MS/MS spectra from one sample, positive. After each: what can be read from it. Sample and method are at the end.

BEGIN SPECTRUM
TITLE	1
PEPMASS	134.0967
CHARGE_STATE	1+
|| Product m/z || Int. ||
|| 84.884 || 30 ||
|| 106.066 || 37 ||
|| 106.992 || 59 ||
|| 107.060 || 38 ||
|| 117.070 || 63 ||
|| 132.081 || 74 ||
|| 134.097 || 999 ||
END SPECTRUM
Likely formula C9H11N ([M+H]+, ion C9H12N+). Eluted at 44 s.

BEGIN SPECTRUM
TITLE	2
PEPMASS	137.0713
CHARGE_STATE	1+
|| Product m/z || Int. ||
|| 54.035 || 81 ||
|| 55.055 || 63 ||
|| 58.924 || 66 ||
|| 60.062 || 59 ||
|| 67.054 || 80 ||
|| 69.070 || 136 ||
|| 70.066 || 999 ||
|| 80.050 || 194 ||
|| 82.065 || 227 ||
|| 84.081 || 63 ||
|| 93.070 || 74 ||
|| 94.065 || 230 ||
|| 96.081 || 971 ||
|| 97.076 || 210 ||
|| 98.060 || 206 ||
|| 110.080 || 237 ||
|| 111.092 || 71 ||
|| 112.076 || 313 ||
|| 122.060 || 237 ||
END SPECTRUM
[M+H-H2O]+ of C7H10N2O2; a weak lead is Cyclo-prolylglycine, O=C1NCC(=O)N2CCCC12 or something close to it. Confidence 0.53. Eluted at 51 s.
Ranked candidates for C7H10N2O2 [M+H-H2O]+: Cyclo-prolylglycine, O=C1NCC(=O)N2CCCC12 (53%); none of these (47%)
Peaks: 54.035: C3H4N+ loss of C4H5NO; 55.055: C4H7+ loss of C3H2N2O; 67.054: C5H7+ loss of C2H2N2O; 69.070: C5H9+ loss of C2N2O; 70.066: C4H8N+ loss of C3HNO; 80.050: C5H6N+ loss of C2H3NO; 82.065: C5H8N+ loss of C2HNO; 94.065: C6H8N+ loss of HNCO; 98.060: C5H8NO+ loss of C2HN

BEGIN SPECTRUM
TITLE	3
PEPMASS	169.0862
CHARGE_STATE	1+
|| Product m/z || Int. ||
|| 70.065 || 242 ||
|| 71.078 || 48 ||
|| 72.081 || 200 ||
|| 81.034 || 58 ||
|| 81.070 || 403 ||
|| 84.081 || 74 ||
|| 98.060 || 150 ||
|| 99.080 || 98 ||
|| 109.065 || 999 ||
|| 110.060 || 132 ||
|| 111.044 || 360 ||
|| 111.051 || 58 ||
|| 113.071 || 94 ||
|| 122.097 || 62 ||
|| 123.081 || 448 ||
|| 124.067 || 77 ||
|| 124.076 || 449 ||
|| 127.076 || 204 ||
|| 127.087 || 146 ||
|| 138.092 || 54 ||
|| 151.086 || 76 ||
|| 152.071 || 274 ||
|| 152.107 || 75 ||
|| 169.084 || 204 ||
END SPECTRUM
Mass differences fit C2H2O to 127.076, C2H4O2 to 109.065. Fragments with one fitting formula: 127.087 C6H11N2O+, 127.076 C7H11O2+, 124.076 C7H10NO+, 113.071 C5H9N2O+, 111.044 C6H7O2+, 110.060 C6H8NO+, 109.065 C7H9O+, 98.060 C5H8NO+, 81.070 C6H9+, 81.034 C5H5O+. Eluted at 46 s.

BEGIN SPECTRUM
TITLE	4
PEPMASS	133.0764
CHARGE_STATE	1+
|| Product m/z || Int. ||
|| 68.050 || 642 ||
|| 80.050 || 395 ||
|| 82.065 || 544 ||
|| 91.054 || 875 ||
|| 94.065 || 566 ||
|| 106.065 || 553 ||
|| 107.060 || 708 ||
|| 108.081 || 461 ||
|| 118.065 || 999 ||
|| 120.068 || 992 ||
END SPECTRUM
Composition C8H9N2+; not identified further. Confidence 0.97. Eluted at 46 s.
Peaks: 68.050: C4H6N+ loss of C4H3N; 80.050: C5H6N+ loss of C3H3N; 91.054: C7H7+ loss of CH2N2; 94.065: C6H8N+ loss of C2HN; 106.065: C7H8N+ loss of HCN; 107.060: C6H7N2+ loss of C2H2; 120.068: C7H8N2+•

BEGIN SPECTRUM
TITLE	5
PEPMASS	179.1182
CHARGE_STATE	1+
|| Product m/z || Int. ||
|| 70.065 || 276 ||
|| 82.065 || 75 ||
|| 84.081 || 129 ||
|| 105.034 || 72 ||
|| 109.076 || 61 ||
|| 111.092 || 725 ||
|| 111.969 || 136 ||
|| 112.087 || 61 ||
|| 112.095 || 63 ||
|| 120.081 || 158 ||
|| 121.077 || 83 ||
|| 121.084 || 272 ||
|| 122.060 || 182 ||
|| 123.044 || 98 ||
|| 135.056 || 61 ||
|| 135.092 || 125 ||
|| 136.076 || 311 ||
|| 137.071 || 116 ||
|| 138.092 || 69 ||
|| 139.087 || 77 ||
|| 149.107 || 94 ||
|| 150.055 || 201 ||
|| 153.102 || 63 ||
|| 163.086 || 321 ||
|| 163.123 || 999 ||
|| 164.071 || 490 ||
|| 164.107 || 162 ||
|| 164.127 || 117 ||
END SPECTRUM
Best ion formula, uncertain: C10H15N2O+. May be an in-source fragment. Eluted at 43 s.

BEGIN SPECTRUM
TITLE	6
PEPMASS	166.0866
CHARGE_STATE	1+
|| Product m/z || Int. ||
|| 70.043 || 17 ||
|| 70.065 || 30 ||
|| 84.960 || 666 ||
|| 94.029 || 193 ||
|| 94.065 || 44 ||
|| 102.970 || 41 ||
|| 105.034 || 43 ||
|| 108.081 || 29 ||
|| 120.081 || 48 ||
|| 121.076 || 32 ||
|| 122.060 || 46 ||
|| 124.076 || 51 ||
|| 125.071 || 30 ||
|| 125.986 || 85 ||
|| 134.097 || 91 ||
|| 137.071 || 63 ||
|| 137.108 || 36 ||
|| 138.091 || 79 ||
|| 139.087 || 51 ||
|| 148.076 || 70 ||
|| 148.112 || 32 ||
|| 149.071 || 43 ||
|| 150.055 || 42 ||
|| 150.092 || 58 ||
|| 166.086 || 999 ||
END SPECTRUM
Composition C9H12NO2+; not identified further. Eluted at 45 s.

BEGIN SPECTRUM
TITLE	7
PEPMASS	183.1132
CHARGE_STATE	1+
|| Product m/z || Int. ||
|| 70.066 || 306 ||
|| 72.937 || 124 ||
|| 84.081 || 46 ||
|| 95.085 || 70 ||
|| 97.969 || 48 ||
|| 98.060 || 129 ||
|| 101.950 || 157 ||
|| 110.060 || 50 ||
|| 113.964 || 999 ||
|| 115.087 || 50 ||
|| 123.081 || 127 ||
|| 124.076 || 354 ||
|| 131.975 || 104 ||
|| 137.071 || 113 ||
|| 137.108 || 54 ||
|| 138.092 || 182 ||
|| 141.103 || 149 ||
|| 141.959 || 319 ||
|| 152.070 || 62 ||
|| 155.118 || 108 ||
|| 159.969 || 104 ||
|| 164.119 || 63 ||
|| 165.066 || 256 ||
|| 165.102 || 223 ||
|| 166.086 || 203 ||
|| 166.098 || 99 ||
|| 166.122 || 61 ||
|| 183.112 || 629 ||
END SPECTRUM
Best ion formula, uncertain: C9H15N2O2+. A better scan would help confirm this. Eluted at 49 s.

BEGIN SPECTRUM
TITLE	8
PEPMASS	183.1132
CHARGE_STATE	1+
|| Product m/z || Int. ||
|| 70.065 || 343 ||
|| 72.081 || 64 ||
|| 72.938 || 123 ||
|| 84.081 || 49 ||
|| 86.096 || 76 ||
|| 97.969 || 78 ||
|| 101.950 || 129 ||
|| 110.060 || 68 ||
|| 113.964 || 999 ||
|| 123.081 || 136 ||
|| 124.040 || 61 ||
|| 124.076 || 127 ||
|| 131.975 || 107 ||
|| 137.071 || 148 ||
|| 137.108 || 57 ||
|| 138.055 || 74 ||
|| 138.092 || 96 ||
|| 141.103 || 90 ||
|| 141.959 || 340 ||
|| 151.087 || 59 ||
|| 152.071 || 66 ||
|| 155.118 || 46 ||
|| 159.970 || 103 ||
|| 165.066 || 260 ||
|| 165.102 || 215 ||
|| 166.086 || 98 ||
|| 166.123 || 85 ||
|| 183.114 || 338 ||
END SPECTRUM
Best ion formula, uncertain: C9H15N2O2+. A better scan would help confirm this. Some main peaks are unassigned, so the spectrum may be mixed. Eluted at 43 s.

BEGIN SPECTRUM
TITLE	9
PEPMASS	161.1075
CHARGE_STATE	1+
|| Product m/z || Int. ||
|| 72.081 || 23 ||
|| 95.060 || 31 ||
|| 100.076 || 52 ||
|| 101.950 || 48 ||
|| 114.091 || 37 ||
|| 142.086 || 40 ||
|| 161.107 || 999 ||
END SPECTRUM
Composition C10H13N2+; not identified further. A better scan would help confirm this. Eluted at 42 s.

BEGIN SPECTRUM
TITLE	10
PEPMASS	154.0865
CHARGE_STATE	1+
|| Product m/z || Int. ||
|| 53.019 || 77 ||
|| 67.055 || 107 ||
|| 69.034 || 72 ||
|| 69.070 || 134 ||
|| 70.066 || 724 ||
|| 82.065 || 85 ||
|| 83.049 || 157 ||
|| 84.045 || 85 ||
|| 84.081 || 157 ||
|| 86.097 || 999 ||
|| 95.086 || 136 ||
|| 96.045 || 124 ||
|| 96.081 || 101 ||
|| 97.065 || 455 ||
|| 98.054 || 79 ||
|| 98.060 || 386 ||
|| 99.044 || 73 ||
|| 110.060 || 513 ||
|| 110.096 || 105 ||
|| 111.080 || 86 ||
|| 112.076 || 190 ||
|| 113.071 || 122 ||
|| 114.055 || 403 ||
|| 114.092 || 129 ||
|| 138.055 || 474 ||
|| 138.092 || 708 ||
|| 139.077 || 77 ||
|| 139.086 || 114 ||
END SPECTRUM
Best ion formula, uncertain: C8H12NO2+. Confidence 0.89. Eluted at 44 s.
Peaks: 67.055: C5H7+ loss of C3H5NO2; 69.034: C4H5O+ loss of C4H7NO; 69.070: C5H9+ loss of C3H3NO2; 70.066: C4H8N+ loss of C4H4O2; 82.065: C5H8N+ loss of C3H4O2; 83.049: C5H7O+ loss of C3H5NO; 84.045: C4H6NO+ loss of C4H6O; 84.081: C5H10N+ loss of C3H2O2; 95.086: C7H11+ loss of CHNO2; 96.045: C5H6NO+ loss of C3H6O; 96.081: C6H10N+ loss of C2H2O2; 97.065: C6H9O+ loss of C2H3NO; 98.060: C5H8NO+ loss of C3H4O; 99.044: C5H7O2+ loss of C3H5N; 110.060: C6H8NO+ loss of C2H4O; 110.096: C7H12N+ loss of CO2; 111.080: C7H11O+ loss of HNCO; 112.076: C6H10NO+ loss of C2H2O; 114.055: C5H8NO2+ loss of C3H4; 138.055: C7H8NO2+ loss of CH4

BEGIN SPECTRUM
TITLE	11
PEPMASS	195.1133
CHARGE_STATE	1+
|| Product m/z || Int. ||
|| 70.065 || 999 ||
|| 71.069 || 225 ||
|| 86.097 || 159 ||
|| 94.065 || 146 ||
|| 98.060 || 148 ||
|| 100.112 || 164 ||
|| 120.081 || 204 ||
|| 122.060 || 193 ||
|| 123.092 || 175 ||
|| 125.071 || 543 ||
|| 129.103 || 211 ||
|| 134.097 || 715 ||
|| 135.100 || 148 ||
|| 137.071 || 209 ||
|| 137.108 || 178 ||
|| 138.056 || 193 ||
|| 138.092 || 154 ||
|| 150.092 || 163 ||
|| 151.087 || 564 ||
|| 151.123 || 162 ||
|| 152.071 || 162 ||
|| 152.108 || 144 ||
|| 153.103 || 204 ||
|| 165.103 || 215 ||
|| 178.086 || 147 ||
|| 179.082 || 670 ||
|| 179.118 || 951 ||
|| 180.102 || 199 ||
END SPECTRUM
Best ion formula, uncertain: C10H15N2O2+. Confidence 0.78. Eluted at 48 s.
Peaks: 70.065: C4H8N+ loss of C6H7NO2; 86.097: C5H12N+ loss of C5H3NO2; 94.065: C6H8N+ loss of C4H7NO2; 98.060: C5H8NO+ loss of C5H7NO; 120.081: C8H10N+ loss of C2H5NO2; 122.060: C7H8NO+ loss of C3H7NO; 125.071: C6H9N2O+ loss of C4H6O; 129.103: C6H13N2O+ loss of C4H2O; 134.097: C9H12N+ loss of CH3NO2; 137.071: C7H9N2O+ loss of C3H6O; 137.108: C8H13N2+ loss of C2H2O2; 138.056: C7H8NO2+ loss of C3H7N; 138.092: C8H12NO+ loss of C2H3NO; 150.092: C9H12NO+ loss of CH3NO; 151.087: C8H11N2O+ loss of C2H4O; 151.123: C9H15N2+ loss of CO2; 152.071: C8H10NO2+ loss of C2H5N; 152.108: C9H14NO+ loss of HNCO; 153.103: C8H13N2O+ loss of C2H2O; 165.103: C9H13N2O+ loss of CH2O; 178.086: C10H12NO2+ loss of NH3; 179.082: C9H11N2O2+ loss of CH4

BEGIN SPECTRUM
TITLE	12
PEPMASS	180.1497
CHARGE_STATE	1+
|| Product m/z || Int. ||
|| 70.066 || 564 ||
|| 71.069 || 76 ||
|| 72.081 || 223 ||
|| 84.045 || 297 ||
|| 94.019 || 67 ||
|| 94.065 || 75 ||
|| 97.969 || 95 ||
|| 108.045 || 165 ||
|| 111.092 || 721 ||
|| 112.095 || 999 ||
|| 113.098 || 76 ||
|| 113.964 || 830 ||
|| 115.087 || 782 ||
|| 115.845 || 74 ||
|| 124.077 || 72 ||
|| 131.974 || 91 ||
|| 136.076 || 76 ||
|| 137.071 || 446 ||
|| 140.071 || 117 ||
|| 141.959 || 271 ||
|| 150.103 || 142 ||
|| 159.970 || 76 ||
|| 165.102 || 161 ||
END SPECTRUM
Composition C10H18N3+; not identified further. A better scan would help confirm this. Some main peaks are unassigned, so the spectrum may be mixed. Eluted at 52 s.

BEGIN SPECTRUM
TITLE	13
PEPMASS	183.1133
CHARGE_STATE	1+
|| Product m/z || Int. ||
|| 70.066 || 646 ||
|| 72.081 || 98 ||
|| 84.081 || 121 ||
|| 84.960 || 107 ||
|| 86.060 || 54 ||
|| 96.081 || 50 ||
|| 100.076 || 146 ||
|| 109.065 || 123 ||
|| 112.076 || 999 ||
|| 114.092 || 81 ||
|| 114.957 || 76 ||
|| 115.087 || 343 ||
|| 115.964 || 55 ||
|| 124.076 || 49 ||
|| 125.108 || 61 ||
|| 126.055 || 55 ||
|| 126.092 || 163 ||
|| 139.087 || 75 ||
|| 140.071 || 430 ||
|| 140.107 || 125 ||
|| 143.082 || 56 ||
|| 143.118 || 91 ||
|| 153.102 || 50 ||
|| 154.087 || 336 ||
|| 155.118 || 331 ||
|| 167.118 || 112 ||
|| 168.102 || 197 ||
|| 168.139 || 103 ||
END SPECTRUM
Best ion formula, uncertain: C9H15N2O2+. Confidence 0.76. Eluted at 44 s.
Peaks: 70.066: C4H8N+ loss of C5H7NO2; 72.081: C4H10N+ loss of C5H5NO2; 84.081: C5H10N+ loss of C4H5NO2; 86.060: C4H8NO+ loss of C5H7NO; 96.081: C6H10N+ loss of C3H5NO2; 100.076: C5H10NO+ loss of C4H5NO; 109.065: C7H9O+ loss of C2H6N2O; 112.076: C6H10NO+ loss of C3H5NO; 114.092: C6H12NO+ loss of C3H3NO; 115.087: C5H11N2O+ loss of C4H4O; 124.076: C7H10NO+ loss of C2H5NO; 125.108: C7H13N2+ loss of C2H2O2; 126.055: C6H8NO2+ loss of C3H7N; 126.092: C7H12NO+ loss of C2H3NO; 139.087: C7H11N2O+ loss of C2H4O; 140.071: C7H10NO2+ loss of C2H5N; 140.107: C8H14NO+ loss of HNCO; 143.082: C6H11N2O2+ loss of C3H4; 153.102: C8H13N2O+ loss of CH2O; 154.087: C8H12NO2+ loss of CH3N; 155.118: C8H15N2O+ loss of CO

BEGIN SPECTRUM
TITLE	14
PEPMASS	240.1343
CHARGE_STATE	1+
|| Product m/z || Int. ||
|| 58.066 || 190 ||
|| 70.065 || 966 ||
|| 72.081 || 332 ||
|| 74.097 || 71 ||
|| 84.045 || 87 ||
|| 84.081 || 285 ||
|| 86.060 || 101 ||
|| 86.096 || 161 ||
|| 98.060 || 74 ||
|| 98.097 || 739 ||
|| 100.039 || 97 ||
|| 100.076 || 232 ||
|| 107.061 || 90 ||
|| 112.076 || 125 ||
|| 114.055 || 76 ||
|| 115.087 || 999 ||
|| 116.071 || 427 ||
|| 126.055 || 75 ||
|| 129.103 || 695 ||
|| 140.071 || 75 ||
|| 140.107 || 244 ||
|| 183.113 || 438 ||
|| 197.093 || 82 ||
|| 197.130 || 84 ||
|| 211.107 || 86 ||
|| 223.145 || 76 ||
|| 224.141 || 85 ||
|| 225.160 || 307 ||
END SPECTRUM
Best ion formula, uncertain: C11H18N3O3+. A better scan would help confirm this. Confidence 0.87. Eluted at 48 s.
Peaks: 58.066: C3H8N+ loss of C8H10N2O3; 70.065: C4H8N+ loss of C7H10N2O3; 72.081: C4H10N+ loss of C7H8N2O3; 74.097: C4H12N+ loss of C7H6N2O3; 84.045: C4H6NO+ loss of C7H12N2O2; 84.081: C5H10N+ loss of C6H8N2O3; 86.060: C4H8NO+ loss of C7H10N2O2; 86.096: C5H12N+ loss of C6H6N2O3; 98.060: C5H8NO+ loss of C6H10N2O2; 98.097: C6H12N+ loss of C5H6N2O3; 100.039: C4H6NO2+ loss of C7H12N2O; 100.076: C5H10NO+ loss of C6H8N2O2; 107.061: C6H7N2+ loss of C5H11NO3; 112.076: C6H10NO+ loss of C5H8N2O2; 114.055: C5H8NO2+ loss of C6H10N2O; 115.087: C5H11N2O+ loss of C6H7NO2; 116.071: C5H10NO2+ loss of C6H8N2O; 126.055: C6H8NO2+ loss of C5H10N2O; 129.103: C6H13N2O+ loss of C5H5NO2; 140.071: C7H10NO2+ loss of C4H8N2O; 140.107: C8H14NO+ loss of C3H4N2O2; 183.113: C9H15N2O2+ loss of C2H3NO; 197.093: C9H13N2O3+ loss of C2H5N; 197.130: C10H17N2O2+ loss of HNCO

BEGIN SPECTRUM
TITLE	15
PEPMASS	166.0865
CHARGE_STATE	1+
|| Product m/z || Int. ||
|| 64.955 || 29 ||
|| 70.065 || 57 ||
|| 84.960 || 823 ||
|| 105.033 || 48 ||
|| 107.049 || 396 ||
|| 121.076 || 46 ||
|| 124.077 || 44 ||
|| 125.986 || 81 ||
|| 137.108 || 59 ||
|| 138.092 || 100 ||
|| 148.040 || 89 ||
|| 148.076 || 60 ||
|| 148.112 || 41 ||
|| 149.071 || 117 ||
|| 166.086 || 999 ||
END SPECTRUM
Likely formula C9H11NO2 ([M+H]+, ion C9H12NO2+). Eluted at 51 s.

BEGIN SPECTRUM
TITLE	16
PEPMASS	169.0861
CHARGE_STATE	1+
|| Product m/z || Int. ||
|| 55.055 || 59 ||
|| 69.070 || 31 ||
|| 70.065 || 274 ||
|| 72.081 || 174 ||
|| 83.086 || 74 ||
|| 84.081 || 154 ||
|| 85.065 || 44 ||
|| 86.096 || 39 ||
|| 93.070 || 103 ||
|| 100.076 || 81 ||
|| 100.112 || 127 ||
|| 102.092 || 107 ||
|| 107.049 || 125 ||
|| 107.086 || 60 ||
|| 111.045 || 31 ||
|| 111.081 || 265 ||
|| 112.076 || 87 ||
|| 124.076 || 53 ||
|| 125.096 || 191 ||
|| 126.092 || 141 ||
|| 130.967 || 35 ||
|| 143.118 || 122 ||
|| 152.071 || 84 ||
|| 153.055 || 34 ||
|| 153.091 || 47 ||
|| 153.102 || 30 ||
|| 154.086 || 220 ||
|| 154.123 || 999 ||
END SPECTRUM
Mass differences fit CO2 to 125.096. Fragments with one fitting formula: 125.096 C8H13O+, 124.076 C7H10NO+, 112.076 C6H10NO+, 111.081 C7H11O+, 107.086 C8H11+, 107.049 C7H7O+, 93.070 C7H9+, 83.086 C6H11+, 55.055 C4H7+. Eluted at 52 s.

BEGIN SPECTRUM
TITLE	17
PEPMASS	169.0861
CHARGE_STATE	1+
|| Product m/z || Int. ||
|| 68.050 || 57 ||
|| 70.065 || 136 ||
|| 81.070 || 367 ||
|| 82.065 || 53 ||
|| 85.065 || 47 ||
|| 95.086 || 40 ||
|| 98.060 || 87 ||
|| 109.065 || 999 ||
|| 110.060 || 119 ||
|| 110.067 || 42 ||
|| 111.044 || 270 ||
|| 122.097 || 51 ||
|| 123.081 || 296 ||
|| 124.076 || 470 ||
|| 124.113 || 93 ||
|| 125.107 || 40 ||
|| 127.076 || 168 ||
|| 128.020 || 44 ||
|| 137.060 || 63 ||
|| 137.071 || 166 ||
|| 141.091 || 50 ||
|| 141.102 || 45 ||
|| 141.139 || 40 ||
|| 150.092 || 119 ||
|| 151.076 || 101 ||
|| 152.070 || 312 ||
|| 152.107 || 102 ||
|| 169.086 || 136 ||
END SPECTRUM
Mass differences fit H2O to 151.076, C2H2O to 127.076, C2H4O2 to 109.065. Fragments with one fitting formula: 137.071 C7H9N2O+, 137.060 C8H9O2+, 127.076 C7H11O2+, 124.076 C7H10NO+, 111.044 C6H7O2+, 110.060 C6H8NO+, 109.065 C7H9O+, 81.070 C6H9+. Eluted at 51 s.

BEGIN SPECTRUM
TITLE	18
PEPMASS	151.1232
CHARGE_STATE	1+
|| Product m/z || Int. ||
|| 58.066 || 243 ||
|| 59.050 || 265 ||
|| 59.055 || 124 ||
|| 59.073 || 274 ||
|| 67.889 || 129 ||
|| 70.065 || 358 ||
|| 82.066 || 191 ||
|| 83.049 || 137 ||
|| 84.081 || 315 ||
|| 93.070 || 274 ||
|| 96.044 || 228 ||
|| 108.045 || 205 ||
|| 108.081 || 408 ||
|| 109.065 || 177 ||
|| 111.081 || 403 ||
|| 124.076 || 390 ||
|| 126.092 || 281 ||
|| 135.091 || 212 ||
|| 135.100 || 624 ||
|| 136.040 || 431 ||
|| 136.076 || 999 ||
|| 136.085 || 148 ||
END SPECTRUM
Best ion formula, uncertain: C9H15N2+. A better scan would help confirm this. Some main peaks are unassigned, so the spectrum may be mixed. Eluted at 43 s.

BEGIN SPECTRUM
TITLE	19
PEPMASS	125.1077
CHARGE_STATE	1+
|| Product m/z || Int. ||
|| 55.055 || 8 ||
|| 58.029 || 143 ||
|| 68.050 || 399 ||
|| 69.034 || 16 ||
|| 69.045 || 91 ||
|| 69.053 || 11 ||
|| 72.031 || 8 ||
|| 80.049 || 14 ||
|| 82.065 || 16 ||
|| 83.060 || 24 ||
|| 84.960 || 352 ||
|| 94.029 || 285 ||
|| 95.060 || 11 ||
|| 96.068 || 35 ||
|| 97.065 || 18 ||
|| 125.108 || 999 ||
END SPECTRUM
Best ion formula, uncertain: C7H13N2+. A better scan would help confirm this. Eluted at 50 s.

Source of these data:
Sample origin: Homo sapiens
MS platform: Q Exactive
Study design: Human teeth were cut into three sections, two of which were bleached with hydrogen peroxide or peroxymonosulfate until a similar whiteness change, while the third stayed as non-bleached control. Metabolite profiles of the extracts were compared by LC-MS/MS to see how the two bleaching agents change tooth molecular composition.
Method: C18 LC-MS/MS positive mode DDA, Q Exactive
Treatment: peroxymonosulfate bleaching
Material: tooth crown (enamel and dentin)
Study: phase 3 300 human teeth samples
Tags: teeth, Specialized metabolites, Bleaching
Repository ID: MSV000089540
